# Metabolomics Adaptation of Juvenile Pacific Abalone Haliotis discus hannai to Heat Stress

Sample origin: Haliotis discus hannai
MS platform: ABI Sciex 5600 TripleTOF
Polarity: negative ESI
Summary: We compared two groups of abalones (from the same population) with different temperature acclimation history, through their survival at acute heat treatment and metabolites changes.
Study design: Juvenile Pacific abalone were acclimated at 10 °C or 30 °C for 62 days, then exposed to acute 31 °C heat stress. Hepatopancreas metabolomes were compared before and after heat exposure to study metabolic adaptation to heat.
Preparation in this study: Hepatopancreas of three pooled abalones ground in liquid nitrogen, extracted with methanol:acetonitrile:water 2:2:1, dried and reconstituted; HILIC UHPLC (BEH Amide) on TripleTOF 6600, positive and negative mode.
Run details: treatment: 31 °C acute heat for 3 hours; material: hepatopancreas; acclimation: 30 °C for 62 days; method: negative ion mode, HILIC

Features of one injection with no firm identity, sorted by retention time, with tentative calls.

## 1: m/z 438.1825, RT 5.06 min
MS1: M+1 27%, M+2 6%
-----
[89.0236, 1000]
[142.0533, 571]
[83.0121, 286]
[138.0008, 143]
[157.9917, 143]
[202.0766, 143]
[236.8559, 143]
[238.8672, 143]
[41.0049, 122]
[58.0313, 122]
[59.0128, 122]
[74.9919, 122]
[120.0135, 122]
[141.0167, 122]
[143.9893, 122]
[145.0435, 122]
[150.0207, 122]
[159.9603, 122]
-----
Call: By mass alone: 89.0236 C3H5O3-, 59.0128 C2H3O2-, 58.0313 C2H4NO-, 41.0049 C2HO-. No confident formula. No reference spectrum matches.

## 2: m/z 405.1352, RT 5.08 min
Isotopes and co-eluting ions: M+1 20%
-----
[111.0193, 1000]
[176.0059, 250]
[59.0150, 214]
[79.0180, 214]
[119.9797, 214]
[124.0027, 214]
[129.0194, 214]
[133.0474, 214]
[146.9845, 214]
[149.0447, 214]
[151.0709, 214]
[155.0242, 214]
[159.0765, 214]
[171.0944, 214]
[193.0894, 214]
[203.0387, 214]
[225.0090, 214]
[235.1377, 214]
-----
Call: By mass alone: 111.0193 C4H3N2O2-, 59.0150 C2H3O2-. No confident formula. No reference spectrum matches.

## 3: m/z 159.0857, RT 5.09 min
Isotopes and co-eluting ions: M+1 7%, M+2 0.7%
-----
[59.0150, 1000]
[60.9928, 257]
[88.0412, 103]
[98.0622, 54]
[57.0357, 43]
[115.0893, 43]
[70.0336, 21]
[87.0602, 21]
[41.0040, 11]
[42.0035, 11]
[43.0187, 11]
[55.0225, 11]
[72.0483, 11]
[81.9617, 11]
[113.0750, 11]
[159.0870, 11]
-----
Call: No confident formula. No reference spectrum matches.

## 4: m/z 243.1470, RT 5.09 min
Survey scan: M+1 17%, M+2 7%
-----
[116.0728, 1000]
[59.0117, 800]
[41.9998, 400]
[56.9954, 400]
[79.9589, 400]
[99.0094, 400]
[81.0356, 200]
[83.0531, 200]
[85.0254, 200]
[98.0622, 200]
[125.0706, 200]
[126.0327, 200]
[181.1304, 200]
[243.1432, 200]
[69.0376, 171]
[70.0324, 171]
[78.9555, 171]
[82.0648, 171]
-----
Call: By mass alone: 116.0728 C5H10NO2-. Tentative formulas, best first: C10H19N4O3- (56% of fragment height). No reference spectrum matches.

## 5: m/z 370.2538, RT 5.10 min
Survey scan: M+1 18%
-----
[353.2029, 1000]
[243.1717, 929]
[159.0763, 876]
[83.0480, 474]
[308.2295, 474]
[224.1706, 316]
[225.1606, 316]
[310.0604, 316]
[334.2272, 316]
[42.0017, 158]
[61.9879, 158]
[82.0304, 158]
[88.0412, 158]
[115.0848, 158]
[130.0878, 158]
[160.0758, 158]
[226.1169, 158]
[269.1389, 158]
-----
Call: By mass alone: 88.0412 C3H6NO2-. No confident formula. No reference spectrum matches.

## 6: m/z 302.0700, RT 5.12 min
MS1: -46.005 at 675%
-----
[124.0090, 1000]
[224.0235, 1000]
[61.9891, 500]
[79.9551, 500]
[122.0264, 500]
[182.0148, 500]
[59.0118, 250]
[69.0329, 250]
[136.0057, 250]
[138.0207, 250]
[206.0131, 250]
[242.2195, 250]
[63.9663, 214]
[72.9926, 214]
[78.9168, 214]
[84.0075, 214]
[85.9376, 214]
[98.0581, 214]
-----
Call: By mass alone: 72.9926 C2HO3-. No confident formula. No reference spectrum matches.

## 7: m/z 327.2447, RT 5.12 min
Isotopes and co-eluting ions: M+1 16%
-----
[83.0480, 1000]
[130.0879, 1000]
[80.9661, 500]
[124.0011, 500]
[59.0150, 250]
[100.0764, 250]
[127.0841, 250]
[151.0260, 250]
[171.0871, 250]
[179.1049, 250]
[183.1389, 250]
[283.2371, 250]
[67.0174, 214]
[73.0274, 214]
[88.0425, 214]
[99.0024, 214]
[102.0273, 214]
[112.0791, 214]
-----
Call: By mass alone: 112.0791 C6H10NO-, 88.0425 C3H6NO2-, 59.0150 C2H3O2-. No confident formula. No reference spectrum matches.

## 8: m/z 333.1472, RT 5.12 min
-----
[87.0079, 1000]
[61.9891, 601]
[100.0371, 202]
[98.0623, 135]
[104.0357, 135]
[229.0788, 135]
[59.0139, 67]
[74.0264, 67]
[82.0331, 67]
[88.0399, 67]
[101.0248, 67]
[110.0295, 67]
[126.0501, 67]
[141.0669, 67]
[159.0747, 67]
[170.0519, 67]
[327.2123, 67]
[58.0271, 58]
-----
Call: By mass alone: 104.0357 C3H6NO3-, 88.0399 C3H6NO2-, 87.0079 C3H3O3-, 74.0264 C2H4NO2-, 59.0139 C2H3O2-. Tentative formulas, best first: C14H25N2O5S- (86% of fragment height). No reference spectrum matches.

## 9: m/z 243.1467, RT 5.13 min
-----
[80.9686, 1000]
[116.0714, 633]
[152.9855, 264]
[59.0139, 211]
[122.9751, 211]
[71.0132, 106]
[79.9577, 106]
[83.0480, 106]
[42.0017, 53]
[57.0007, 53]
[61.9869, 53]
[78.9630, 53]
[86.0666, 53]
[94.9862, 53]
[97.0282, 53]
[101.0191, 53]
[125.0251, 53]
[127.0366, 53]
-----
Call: By mass alone: 116.0714 C5H10NO2-. No confident formula. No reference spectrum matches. The spectrum may be mixed.

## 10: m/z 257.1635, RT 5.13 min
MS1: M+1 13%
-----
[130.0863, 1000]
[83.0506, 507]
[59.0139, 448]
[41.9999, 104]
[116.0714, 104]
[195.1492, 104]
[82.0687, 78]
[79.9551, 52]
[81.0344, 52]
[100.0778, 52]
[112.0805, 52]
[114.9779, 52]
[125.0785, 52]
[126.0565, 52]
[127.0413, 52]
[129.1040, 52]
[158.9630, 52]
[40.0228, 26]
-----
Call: By mass alone: 116.0714 C5H10NO2-. Tentative formulas, best first: C11H21N4O3- (73% of fragment height). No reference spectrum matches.

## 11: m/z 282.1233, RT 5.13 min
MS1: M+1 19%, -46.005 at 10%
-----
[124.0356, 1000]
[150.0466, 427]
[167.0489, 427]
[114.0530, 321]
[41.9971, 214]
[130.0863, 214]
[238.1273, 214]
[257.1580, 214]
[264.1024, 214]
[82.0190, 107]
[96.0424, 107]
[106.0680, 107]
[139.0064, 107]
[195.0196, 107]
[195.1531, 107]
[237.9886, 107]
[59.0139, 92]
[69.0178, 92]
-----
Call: By mass alone: 59.0139 C2H3O2-. No confident formula. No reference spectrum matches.

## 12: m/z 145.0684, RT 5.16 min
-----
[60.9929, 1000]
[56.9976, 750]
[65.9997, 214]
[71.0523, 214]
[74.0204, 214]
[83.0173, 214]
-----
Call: No confident formula. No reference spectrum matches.

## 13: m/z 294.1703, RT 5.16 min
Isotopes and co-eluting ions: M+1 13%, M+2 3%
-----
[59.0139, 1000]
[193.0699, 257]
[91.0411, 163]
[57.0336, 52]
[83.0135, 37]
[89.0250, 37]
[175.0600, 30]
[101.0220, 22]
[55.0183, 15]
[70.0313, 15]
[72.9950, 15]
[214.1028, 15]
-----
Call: Tentative formulas, best first: C16H24NO4- (75% of fragment height). The first would be C16H25NO4 as [M-H]-. Under C16H24NO4-: fragment formulas: 91.0411 C3H7O3-, 59.0139 C2H3O2-, 57.0336 C3H5O-. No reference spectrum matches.

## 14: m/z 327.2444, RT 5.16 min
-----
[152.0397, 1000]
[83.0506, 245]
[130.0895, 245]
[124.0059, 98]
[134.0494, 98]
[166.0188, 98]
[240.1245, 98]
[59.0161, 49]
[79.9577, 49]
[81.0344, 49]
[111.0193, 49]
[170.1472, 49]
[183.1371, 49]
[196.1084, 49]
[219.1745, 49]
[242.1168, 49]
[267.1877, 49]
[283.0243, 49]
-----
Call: By mass alone: 130.0895 C6H12NO2-. Tentative formulas, best first: C21H31N2O- (42% of fragment height). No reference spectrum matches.

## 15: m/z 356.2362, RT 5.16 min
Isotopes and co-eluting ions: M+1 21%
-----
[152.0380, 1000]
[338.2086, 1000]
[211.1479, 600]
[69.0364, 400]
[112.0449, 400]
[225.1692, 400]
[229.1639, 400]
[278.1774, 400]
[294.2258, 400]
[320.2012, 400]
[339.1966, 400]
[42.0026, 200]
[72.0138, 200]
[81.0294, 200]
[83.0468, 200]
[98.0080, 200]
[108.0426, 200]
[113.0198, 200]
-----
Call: By mass alone: 69.0364 C4H5O-. Tentative formulas, best first: C18H34N3O2S- (64% of fragment height). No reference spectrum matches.
